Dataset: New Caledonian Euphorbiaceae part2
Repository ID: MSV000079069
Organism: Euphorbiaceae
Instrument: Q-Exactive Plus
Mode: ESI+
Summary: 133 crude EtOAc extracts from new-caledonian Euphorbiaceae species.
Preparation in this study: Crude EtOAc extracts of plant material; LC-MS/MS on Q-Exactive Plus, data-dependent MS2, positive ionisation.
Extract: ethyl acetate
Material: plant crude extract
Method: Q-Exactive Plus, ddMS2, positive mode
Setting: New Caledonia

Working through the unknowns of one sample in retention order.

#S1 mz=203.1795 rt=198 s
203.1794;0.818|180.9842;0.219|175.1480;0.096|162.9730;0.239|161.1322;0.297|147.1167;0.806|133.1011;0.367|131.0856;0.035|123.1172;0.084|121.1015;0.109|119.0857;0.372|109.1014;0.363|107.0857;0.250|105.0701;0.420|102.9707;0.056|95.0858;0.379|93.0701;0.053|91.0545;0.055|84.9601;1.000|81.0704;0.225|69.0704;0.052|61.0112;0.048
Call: Low-mass fragments fit 147.1167 C11H15+, 133.1011 C10H13+, 123.1172 C9H15+, 121.1015 C9H13+, 119.0857 C9H11+, 109.1014 C8H13+, 107.0857 C8H11+, 105.0701 C8H9+, 95.0858 C7H11+, 93.0701 C7H9+, 91.0545 C7H7+, 81.0704 C6H9+, 69.0704 C5H9+.

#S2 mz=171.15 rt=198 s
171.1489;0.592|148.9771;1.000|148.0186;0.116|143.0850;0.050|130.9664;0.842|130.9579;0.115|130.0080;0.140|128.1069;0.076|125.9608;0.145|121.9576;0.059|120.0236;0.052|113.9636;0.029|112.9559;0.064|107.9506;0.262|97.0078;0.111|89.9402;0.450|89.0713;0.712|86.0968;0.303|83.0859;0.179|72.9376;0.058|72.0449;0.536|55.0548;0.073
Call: Low-mass fragments fit 128.1069 C7H14NO+, 89.0713 C3H9N2O+, 86.0968 C5H12N+, 83.0859 C6H11+, 72.0449 C3H6NO+, 55.0548 C4H7+. Possible markers: 86.0968 (leucine or isoleucine immonium).

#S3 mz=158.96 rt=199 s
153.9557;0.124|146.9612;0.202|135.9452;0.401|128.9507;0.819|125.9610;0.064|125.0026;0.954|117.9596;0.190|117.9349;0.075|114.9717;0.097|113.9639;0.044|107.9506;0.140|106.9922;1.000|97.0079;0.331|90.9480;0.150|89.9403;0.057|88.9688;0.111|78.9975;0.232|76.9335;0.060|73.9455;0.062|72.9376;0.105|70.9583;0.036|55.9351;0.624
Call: Reads as inorganic or metal-containing ion.

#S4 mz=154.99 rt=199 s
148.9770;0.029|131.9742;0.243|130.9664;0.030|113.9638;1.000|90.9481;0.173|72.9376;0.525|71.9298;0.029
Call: Reads as inorganic or metal-containing ion.

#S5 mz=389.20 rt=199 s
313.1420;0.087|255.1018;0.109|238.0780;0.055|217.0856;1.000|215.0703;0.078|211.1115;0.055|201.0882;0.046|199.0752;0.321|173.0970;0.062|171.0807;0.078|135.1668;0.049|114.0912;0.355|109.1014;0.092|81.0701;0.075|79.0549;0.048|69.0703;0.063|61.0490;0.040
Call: Low-mass fragments fit 114.0912 C6H12NO+, 109.1014 C8H13+, 81.0701 C6H9+, 69.0703 C5H9+.

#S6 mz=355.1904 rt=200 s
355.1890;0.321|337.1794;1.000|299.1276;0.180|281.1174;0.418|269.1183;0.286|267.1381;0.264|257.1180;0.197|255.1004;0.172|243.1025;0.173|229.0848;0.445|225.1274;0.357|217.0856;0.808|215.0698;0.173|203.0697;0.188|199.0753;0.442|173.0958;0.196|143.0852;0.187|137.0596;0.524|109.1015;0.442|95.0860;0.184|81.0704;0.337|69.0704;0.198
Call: Low-mass fragments fit 109.1015 C8H13+, 95.0860 C7H11+, 81.0704 C6H9+, 69.0704 C5H9+.

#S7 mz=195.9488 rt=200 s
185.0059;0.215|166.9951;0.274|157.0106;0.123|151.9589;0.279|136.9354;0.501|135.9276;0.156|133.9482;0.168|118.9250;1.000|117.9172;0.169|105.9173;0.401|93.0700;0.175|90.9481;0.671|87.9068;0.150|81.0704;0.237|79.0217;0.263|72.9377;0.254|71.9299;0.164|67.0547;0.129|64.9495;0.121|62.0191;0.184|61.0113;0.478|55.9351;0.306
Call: Unassigned.

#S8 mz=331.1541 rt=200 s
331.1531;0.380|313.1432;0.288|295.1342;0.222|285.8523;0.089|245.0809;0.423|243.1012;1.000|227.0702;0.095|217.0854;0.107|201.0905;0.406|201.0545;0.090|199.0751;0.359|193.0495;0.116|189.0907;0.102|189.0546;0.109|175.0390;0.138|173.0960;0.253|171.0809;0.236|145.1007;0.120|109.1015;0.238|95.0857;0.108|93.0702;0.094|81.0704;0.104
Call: Low-mass fragments fit 173.0960 C12H13O+, 109.1015 C8H13+, 95.0857 C7H11+, 93.0702 C7H9+, 81.0704 C6H9+.

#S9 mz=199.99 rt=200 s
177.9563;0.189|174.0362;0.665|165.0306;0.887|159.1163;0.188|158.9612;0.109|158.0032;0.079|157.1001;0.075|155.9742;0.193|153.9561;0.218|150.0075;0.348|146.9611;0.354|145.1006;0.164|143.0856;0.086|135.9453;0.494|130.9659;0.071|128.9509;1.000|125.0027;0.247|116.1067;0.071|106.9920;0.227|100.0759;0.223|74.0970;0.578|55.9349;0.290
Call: Reads as iron adduct ion (FeC4H13O3Cl+).

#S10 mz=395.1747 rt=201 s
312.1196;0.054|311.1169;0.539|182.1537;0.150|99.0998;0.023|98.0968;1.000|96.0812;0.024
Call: Low-mass fragments fit 98.0968 C6H12N+.

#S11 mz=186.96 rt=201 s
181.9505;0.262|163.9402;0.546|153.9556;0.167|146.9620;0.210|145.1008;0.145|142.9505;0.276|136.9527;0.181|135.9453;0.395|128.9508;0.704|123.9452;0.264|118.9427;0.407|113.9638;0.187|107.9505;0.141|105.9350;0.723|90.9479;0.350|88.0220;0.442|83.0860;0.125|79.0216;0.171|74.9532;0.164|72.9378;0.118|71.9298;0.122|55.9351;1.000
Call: Reads as inorganic or metal-containing ion.

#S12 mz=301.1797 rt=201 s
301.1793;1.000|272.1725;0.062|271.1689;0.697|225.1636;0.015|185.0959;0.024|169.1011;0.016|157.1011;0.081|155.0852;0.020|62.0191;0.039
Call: Low-mass fragments fit 157.1011 C12H13+.

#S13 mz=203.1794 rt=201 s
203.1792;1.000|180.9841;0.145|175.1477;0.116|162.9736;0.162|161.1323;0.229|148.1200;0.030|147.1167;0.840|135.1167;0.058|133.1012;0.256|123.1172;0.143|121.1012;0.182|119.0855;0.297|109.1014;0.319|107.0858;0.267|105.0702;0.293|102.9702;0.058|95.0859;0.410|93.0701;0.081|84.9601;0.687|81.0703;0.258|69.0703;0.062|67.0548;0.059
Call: Low-mass fragments fit 147.1167 C11H15+, 135.1167 C10H15+, 133.1012 C10H13+, 123.1172 C9H15+, 121.1012 C9H13+, 119.0855 C9H11+, 109.1014 C8H13+, 107.0858 C8H11+, 105.0702 C8H9+, 95.0859 C7H11+, 93.0701 C7H9+, 81.0703 C6H9+, 69.0703 C5H9+, 67.0548 C5H7+.

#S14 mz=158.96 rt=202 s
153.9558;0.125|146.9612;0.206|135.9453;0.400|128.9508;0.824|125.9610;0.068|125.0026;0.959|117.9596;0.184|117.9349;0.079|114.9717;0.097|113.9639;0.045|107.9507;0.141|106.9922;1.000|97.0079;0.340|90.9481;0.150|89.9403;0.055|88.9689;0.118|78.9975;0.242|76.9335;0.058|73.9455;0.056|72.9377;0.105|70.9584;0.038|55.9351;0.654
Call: Reads as inorganic or metal-containing ion.

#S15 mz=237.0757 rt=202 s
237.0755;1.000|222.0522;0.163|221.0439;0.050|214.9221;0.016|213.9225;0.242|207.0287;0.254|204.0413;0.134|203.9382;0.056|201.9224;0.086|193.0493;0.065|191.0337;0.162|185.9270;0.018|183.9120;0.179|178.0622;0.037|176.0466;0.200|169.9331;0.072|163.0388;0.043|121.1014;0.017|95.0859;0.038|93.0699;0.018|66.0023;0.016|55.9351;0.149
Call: Low-mass fragments fit 95.0859 C7H11+, 93.0699 C7H9+.

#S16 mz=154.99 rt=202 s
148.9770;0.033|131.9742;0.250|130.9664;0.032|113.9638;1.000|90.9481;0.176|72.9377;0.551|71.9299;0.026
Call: Reads as inorganic or metal-containing ion.

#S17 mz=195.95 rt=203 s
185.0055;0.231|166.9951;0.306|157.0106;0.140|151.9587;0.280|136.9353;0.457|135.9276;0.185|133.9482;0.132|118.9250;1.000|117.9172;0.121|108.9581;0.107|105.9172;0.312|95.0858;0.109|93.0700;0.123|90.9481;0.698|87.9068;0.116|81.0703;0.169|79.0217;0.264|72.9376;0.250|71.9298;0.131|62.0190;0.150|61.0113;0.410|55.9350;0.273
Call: Reads as inorganic or metal-containing ion.

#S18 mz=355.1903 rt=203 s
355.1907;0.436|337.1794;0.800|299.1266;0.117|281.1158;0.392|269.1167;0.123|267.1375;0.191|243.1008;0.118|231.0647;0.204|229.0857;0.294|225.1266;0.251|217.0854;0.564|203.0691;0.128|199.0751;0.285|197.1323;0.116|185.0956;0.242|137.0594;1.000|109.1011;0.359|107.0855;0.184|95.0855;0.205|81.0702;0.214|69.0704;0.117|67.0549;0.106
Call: Low-mass fragments fit 109.1011 C8H13+, 107.0855 C8H11+, 95.0855 C7H11+, 81.0702 C6H9+, 69.0704 C5H9+, 67.0549 C5H7+.

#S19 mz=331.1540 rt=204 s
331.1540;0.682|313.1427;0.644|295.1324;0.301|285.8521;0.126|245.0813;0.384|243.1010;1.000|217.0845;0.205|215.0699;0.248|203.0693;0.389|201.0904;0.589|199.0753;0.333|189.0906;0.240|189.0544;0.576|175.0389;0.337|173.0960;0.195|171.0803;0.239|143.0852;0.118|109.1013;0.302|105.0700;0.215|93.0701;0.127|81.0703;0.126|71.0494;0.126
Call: Low-mass fragments fit 173.0960 C12H13O+, 171.0803 C12H11O+, 109.1013 C8H13+, 105.0700 C8H9+, 93.0701 C7H9+, 81.0703 C6H9+, 71.0494 C4H7O+.

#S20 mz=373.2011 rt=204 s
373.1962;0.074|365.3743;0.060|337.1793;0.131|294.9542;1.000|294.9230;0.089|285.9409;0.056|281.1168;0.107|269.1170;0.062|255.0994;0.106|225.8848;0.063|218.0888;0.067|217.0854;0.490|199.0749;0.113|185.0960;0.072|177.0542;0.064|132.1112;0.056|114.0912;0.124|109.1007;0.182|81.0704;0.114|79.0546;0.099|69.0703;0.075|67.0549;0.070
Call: Low-mass fragments fit 114.0912 C6H12NO+, 81.0704 C6H9+, 79.0546 C6H7+, 69.0703 C5H9+.

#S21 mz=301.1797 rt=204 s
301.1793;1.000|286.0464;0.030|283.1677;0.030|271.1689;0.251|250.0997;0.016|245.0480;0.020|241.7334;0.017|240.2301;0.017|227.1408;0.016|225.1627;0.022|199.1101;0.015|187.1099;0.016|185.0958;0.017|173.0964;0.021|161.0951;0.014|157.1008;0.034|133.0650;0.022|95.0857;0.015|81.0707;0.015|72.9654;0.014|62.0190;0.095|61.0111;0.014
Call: Low-mass fragments fit 95.0857 C7H11+.

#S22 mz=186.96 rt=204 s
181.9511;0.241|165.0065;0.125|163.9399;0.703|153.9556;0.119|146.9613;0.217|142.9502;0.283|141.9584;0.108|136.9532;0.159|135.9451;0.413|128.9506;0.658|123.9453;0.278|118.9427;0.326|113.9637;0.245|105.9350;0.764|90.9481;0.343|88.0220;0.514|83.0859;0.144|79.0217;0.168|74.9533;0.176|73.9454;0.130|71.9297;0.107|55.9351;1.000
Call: Reads as inorganic or metal-containing ion.
